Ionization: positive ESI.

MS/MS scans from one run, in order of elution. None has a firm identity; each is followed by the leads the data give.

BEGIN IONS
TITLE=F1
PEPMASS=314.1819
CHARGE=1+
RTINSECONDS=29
143.071 100 C7H11O3+
101.060 50 C5H9O2+
85.029 30 C4H5O2+
161.081 23 C7H13O4+
185.081 14 C9H13O4+
269.113 13
113.060 11 C6H9O2+
59.050 10 C3H7O+
97.028 9 C5H5O2+
144.074 8
87.044 8 C4H7O2+
211.108 8
167.070 6 C9H11O3+
111.044 5 C6H7O2+
57.034 5 C3H5O+
83.049 5 C5H7O+
81.034 5 C5H5O+
119.070 4 C5H11O3+
127.039 4
99.044 4
139.076 3
116.071 3
261.133 3
109.029 3
55.055 3
END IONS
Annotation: Ion C12H28NO8+, likely [M+NH4]+ of C12H24O8; structure open. (p = 0.81)

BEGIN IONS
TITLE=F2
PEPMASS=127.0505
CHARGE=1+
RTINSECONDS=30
127.050 100 precursor
110.024 25 C5H4NO2+
84.960 11
84.045 8 C4H6NO+
109.040 6 C5H5N2O+
100.024 3
100.076 3
82.065 2
105.003 2
82.029 2 C4H4NO+
109.029 2
111.027 1
56.050 1 C3H6N+
81.070 1
102.970 1
81.034 1
86.993 1
56.965 1
108.045 1
118.035 1
END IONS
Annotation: Likely Thymine, Cc1cnc(O)nc1O (C5H6N2O2, [M+H]+). Likely class: Diazines. (p = 0.87).
Chance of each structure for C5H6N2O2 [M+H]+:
- Thymine, Cc1cnc(O)nc1O, p=0.87
- something else, p=0.13

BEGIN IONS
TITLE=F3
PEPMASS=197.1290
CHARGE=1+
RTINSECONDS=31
197.129 100 precursor
97.076 42 C5H9N2+
81.034 34 C5H5O+
101.060 8 C5H9O2+
152.071 8 C8H10NO2+
180.066 6
180.029 6
55.055 5 C4H7+
178.087 5
100.076 5 C5H10NO+
151.087 5 C8H11N2O+
124.076 4 C7H10NO+
85.028 3 C4H5O2+
170.081 3
180.102 3 C10H14NO2+
96.044 3 C5H6NO+
179.090 3
83.049 3 C5H7O+
70.065 3 C4H8N+
179.082 2
150.091 2 C9H12NO+
87.044 2 C4H7O2+
127.039 2
110.060 2 C6H8NO+
125.003 2
98.079 2
158.003 2
181.097 2 C9H13N2O2+
END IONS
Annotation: Ion formula probably C10H17N2O2+. (p = 0.59)

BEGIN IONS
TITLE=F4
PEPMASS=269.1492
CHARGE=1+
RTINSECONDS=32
269.149 100 precursor
169.097 20 C8H13N2O2+
69.045 14 C3H5N2+
101.060 8 C5H9O2+
211.108 7 C10H15N2O3+
55.055 5 C4H7+
224.139 3
83.049 2 C5H7O+
170.100 2
153.041 2
70.065 1 C4H8N+
252.123 1 C13H18NO4+
252.134 1
81.034 1 C5H5O+
59.050 1 C3H7O+
142.086 1 C7H12NO2+
155.043 1
84.081 1 C5H10N+
252.086 1
209.128 1 C11H17N2O2+
197.092 1 C9H13N2O3+
209.092 1
82.065 1
114.055 1
70.048 1
212.111 1
84.045 1
100.076 1
END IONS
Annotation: Ion formula probably C13H21N2O4+. (p = 0.69).
Chance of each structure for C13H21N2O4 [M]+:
- O=C(O)CCCCn1cc[n+](CCCCC(=O)O)c1 (in silico), p=0.17
- something else, p=0.83

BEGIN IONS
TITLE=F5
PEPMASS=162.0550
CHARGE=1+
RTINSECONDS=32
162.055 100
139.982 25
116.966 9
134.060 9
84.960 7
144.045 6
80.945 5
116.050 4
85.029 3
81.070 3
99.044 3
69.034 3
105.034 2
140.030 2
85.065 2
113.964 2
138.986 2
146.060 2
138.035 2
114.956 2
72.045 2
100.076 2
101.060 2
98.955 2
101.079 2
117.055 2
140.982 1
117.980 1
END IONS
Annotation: Ion formula probably C9H8NO2+.

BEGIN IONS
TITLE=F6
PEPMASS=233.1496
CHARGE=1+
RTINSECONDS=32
74.060 100 C3H8NO+
132.102 33 C6H14NO2+
187.144 27 C9H19N2O2+
86.096 25 C5H12N+
233.150 14 precursor
56.050 8 C3H6N+
101.071 5 C4H9N2O+
215.139 5 C10H19N2O3+
193.930 5
125.024 5 C6H5O3+
113.964 4
100.076 4 C5H10NO+
58.066 4
156.102 3
169.134 3
216.123 3
81.034 3
174.113 3
END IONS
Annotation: Ion C10H21N2O4+, likely [M+H]+ of C10H20N2O4; structure open. (p = 0.96).
Chance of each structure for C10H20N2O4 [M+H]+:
- Threonylleucine, CC(C)CC(NC(=O)C(N)C(C)O)C(=O)O, p=0.30
- Thr-Ile, CCC(C)C(NC(=O)C(N)C(C)O)C(=O)O, p=0.10
- something else, p=0.60

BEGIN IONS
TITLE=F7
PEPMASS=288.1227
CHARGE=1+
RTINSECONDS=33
288.123 100 precursor
229.110 26 C14H15NO2+•
144.102 13
154.086 8 C8H12NO2+
214.086 7 C13H12NO2+
86.097 5 C5H12N+
126.092 5 C7H12NO+
273.099 5 C15H15NO4+•
270.076 3
173.129 3
72.081 3 C4H10N+
143.118 3
130.087 3 C6H12NO2+
230.113 2
244.096 2 C14H14NO3+
272.092 2 C15H14NO4+
100.076 2 C5H10NO+
70.065 2 C4H8N+
101.060 2 C5H9O2+
163.039 2 C9H7O3+
230.081 2 C13H12NO3+
127.039 2 C6H7O3+
114.066 2
116.071 2 C5H10NO2+
98.096 2 C6H12N+
112.076 2 C6H10NO+
208.883 2
128.107 2
END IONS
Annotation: Ion formula probably C16H18NO4+. (p = 0.57)

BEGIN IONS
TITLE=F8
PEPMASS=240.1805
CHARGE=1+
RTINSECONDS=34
195.123 100 C8H19O5+
89.060 64 C4H9O2+
133.086 32
224.091 13
111.055 11
222.113 11
101.060 9 C5H9O2+
111.044 9 C6H7O2+
196.126 9
140.071 8
142.050 7
112.037 7
130.050 6
70.065 6
194.082 6
177.112 6 C8H17O4+
95.049 6 C6H7O+
81.034 5 C5H5O+
84.081 5
86.060 5
222.076 5
153.053 5
152.071 5
151.097 4 C6H15O4+
206.093 4
194.118 4
139.087 4
107.070 4 C4H11O3+
END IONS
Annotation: Ion C10H26NO5+, likely [M+NH4]+ of C10H22O5; structure open. (p = 0.88).
Chance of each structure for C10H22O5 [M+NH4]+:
- 3,6,9,12-Tetraoxatetradecan-1-ol, CCOCCOCCOCCOCCO, p=0.43
- something else, p=0.57

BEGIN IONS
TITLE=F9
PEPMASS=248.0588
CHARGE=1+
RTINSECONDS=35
184.043 100 C8H10NO2S+
230.048 90 C9H12NO4S+
158.027 15 C6H8NO2S+
231.052 10
185.047 9
138.038 8 C7H8NS+
202.054 8 C8H12NO3S+
156.048 6 C7H10NOS+
248.059 5 precursor
81.034 5 C5H5O+
144.066 5 C6H10NO3+
112.022 4 C5H6NS+
86.060 4
98.060 4
END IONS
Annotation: Ion C9H14NO5S+, likely [M+H]+ of C9H13NO5S; structure open. (p = 0.88).
Chance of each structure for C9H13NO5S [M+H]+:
- CSCCC(NC(=O)C=CC(=O)O)C(=O)O, p=0.33
- C=C(C(=O)O)C(=O)NC(CCSC)C(=O)O (in silico), p=0.04
- something else, p=0.63

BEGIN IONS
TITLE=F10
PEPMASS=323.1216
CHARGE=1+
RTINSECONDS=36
323.121 100 precursor
262.119 20
226.069 11 C8H13NNaO5+
263.122 8
244.108 6
304.129 6
84.081 5 C5H10N+
125.024 5 C6H5O3+
81.034 4 C5H5O+
227.102 4 C10H15N2O4+
116.071 4 C5H10NO2+
84.045 4 C4H6NO+
70.065 4 C4H8N+
111.044 4 C6H7O2+
306.133 3
286.118 3
232.107 3 C12H17NaO3+•
276.135 3
193.097 3 C10H13N2O2+
206.081 3 C11H12NO3+
216.112 3 C12H17NaO2+•
245.111 3
72.081 3 C4H10N+
139.039 3 C7H7O3+
220.107 2
218.853 2
204.065 2 C11H10NO3+
129.102 2 C6H13N2O+
END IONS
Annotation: Ion formula probably C13H20N2NaO6+. Another ion of the same compound would help confirm this. (p = 0.71)

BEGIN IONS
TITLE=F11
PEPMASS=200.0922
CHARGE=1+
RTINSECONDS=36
154.086 100 C8H12NO2+
200.092 24 precursor
128.951 23
131.975 23
182.081 17 C9H12NO3+
155.070 15 C8H11O3+
126.092 13 C7H12NO+
137.060 10 C8H9O2+
156.102 9 C8H14NO2+
159.969 9
158.961 8
140.071 8 C7H10NO2+
155.090 8
84.044 8 C4H6NO+
146.962 7
115.979 7
149.985 7
135.946 6
121.065 6 C8H9O+
130.050 5 C5H8NO3+
183.066 5 C9H11O4+
138.092 5 C8H12NO+
184.097 5
95.049 5 C6H7O+
156.066 5 C7H10NO3+
128.144 5
177.980 5
155.975 5
END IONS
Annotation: Ion formula probably C9H14NO4+. Likely class: Carboxylic acids and derivatives. (p = 0.88)

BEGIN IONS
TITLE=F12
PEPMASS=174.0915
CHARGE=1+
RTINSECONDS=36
174.092 100 precursor
81.034 11 C5H5O+
74.024 1
99.044 1
125.003 1
106.992 1
87.044 1
100.076 1
128.107 1
100.112 1
156.066 1
85.065 1 C5H9O+
144.081 1 C10H10N+
97.065 1 C6H9O+
157.049 1
END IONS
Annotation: Ion formula probably C11H12NO+. This scan alone may not settle the call. (p = 0.89)

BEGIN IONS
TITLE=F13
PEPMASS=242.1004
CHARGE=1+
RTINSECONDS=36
242.100 100 precursor
82.065 35 C5H8N+
225.123 31
224.139 22
224.091 15
72.081 14 C4H10N+
123.044 13 C7H7O2+
197.129 11
142.050 11 C6H8NO3+
100.112 10 C6H14N+
100.076 10 C5H10NO+
125.071 10
98.096 10 C6H12N+
86.096 8 C5H12N+
126.055 7 C6H8NO2+
84.044 7 C4H6NO+
121.065 7 C8H9O+
143.082 7
70.065 6 C4H8N+
206.093 6
101.060 6 C5H9O2+
55.055 6 C4H7+
153.052 6 C6H10NaO3+
153.102 6
207.102 6
112.037 5 C3H7NNaO2+
165.091 5
108.044 5 C6H6NO+
END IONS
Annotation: Tentatively pantothenic acid, CC(C)(CO)C(O)C(=O)NCCC(=O)O (C9H17NO5, [M+Na]+). This scan alone may not settle the call. (p = 0.52).
Chance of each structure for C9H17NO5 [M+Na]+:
- pantothenic acid, CC(C)(CO)C(O)C(=O)NCCC(=O)O, p=0.52
- something else, p=0.48

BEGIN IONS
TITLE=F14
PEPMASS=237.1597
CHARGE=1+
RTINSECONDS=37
220.144 100
237.160 61 precursor
137.108 49 C8H13N2+
101.060 43 C5H9O2+
139.087 34 C7H11N2O+
220.108 21
55.055 18 C4H7+
120.081 18 C8H10N+
121.076 15 C7H9N2+
87.044 12 C4H7O2+
152.082 12
220.097 11
221.148 10
192.066 10
160.076 9 C10H10NO+
83.049 9 C5H7O+
192.102 8 C11H14NO2+
109.076 7 C6H9N2+
86.096 7 C5H12N+
96.081 6 C6H10N+
155.107 6 C9H15O2+
59.050 6 C3H7O+
105.034 5 C7H5O+
100.076 5 C5H10NO+
130.087 5 C6H12NO2+
163.075 5 C10H11O2+
213.923 5
90.977 5
END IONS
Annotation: Ion C13H21N2O2+, likely [M+H]+ of C13H20N2O2; structure open. (p = 0.74)

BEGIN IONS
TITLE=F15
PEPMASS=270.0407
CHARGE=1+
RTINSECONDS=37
270.041 100 precursor
127.039 37 C6H7O3+
226.071 19
82.065 13 C5H8N+
165.055 10 C9H9O3+
248.901 10
209.129 9
81.034 9 C5H5O+
116.071 9 C5H10NO2+
70.065 8 C4H8N+
234.124 7
225.075 7
253.071 7
87.044 6 C4H7O2+
253.118 6
179.071 5
181.134 5
140.071 5 C7H10NO2+
169.061 5
84.960 5
252.134 5
123.044 5 C7H7O2+
252.086 5
197.092 5
91.888 5
183.065 5 C9H11O4+
192.064 4 C8H11NNaO3+
225.086 4
END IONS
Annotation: Ion C9H13NNaO5S+, likely [M+Na]+ of C9H13NO5S; structure open. Likely class: Carboxylic acids and derivatives. Another ion of the same compound would help confirm this. (p = 0.85)

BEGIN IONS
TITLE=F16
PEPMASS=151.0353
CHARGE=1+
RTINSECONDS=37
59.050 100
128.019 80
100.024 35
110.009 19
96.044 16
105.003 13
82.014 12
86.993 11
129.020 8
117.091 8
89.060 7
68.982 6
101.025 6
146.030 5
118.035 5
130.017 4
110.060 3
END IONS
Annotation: Likely magnesium adduct ion: MgC5H7N2O2+. This scan alone may not settle the call. (p = 0.77)

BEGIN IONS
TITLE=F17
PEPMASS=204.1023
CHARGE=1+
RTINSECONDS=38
204.102 100 precursor
100.076 9 C5H10NO+
171.065 7
86.097 6
109.065 5 C7H9O+
132.102 4
60.045 4 C2H6NO+
163.940 4
151.039 3
169.086 3
81.070 3 C6H9+
125.060 3 C7H9O2+
141.091 3
123.081 3 C8H11O+
81.034 3 C5H5O+
128.951 3
188.071 3 C11H10NO2+
112.076 2 C6H10NO+
98.060 2 C5H8NO+
134.060 2 C8H8NO+
129.055 2
130.050 2
108.045 2 C6H6NO+
176.107 2 C11H14NO+
176.972 2
70.066 2 C4H8N+
186.113 2
120.081 2 C8H10N+
END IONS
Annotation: Ion formula probably C12H14NO2+. This scan alone may not settle the call. (p = 0.83)

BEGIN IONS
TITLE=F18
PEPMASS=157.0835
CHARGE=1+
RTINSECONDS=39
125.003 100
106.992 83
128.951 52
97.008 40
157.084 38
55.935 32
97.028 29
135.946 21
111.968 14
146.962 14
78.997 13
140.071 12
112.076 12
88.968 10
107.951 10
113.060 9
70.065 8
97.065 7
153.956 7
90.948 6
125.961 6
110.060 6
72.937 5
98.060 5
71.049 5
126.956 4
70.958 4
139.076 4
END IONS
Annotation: Ion formula probably C6H14NaO3+. This scan alone may not settle the call. Much of the strong signal is not assigned to this ion.

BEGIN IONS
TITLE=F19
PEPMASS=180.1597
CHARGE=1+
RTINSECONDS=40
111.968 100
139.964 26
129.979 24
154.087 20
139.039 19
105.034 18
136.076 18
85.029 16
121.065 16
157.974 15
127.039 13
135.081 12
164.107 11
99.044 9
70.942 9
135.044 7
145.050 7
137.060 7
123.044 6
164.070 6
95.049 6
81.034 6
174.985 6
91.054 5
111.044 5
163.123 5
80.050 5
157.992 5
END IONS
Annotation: Likely inorganic or metal-containing ion. This scan alone may not settle the call. (p = 0.78)
